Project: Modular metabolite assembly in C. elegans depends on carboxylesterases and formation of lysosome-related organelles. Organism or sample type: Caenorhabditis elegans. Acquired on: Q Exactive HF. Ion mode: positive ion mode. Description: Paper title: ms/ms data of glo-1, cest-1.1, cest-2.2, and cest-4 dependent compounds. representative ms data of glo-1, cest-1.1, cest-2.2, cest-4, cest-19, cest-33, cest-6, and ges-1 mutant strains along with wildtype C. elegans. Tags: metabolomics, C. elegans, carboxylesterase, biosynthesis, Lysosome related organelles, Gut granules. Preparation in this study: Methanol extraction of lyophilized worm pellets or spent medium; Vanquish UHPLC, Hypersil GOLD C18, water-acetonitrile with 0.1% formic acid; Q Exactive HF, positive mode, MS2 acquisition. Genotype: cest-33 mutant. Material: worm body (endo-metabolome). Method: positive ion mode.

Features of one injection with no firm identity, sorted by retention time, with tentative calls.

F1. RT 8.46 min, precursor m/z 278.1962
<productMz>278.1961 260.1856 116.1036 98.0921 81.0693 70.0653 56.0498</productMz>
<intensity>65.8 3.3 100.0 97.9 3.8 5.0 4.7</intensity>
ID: Ion formula probably C13H28NO5+. Another ion of the same compound would help confirm this.

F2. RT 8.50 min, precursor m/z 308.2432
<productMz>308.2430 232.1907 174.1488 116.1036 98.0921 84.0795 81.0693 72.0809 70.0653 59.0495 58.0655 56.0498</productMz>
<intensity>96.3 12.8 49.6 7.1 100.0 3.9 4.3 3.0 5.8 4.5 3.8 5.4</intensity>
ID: C15H34NO5+; most likely C15H33NO5 as [M+H]+. No structure assigned.

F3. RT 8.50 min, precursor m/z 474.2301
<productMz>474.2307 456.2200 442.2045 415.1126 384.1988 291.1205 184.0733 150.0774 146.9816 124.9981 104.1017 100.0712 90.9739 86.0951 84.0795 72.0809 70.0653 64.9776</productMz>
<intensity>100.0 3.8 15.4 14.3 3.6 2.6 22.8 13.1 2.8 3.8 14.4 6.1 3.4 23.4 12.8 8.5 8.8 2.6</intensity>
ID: By mass alone: 72.0809 C4H10N+.

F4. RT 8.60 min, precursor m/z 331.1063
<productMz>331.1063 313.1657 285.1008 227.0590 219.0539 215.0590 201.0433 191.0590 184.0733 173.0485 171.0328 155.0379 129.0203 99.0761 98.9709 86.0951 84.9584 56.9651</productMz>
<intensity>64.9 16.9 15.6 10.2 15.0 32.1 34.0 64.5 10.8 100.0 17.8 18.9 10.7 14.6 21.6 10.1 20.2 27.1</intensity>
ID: Reads as calcium adduct ion (CaC13H23O7+). (p = 0.59)

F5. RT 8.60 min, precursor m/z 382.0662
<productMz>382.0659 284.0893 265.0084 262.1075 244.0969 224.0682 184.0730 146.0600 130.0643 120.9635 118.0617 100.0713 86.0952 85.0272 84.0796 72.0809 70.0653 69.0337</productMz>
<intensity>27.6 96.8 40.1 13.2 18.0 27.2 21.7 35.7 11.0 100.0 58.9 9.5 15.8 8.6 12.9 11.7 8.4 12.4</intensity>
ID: The ion is C14H18NNaO8P+. Another ion of the same compound would help confirm this.

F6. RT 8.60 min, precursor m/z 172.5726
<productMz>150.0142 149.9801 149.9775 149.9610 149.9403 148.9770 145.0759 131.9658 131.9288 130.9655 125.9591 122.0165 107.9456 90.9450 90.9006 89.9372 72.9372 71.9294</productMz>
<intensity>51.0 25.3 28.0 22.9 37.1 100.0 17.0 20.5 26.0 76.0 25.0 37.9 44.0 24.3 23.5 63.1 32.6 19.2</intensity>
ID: Likely inorganic or metal-containing ion. (p = 0.65)

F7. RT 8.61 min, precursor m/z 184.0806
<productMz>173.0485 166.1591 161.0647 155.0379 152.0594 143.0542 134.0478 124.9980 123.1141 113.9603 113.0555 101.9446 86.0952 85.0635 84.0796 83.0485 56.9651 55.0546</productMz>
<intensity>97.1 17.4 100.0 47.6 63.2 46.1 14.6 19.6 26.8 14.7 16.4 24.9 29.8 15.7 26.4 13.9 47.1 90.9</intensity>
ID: Not annotated.

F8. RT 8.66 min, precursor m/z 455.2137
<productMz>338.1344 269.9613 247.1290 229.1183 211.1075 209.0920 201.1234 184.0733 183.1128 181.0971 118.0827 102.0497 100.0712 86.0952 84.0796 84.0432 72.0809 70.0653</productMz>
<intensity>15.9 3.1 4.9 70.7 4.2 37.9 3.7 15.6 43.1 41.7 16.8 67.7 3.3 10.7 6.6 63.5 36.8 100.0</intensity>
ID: C20H31N4O8+; most likely C20H30N4O8 as [M+H]+. No structure assigned. (p = 0.87).
Chance of each structure for C20H32N4O9 [M+H-H2O]+: CC(C)C(NC(=O)C(CCC(=O)O)NC(=O)C1CCCN1C(=O)C(N)CCC(=O)O)C(=O)O (in silico) 10%; other 90%
Peak assignments: 338.1344: C17H22O7+•; 211.1075: C10H15N2O3+; 209.0920: C10H13N2O3+; 184.0733: C10H8N4+•; 183.1128: C9H15N2O2+; 181.0971: C9H13N2O2+; 86.0952: C5H12N+; 84.0796: C5H10N+; 84.0432: C4H6NO+; 72.0809: C4H10N+; 70.0653: C4H8N+
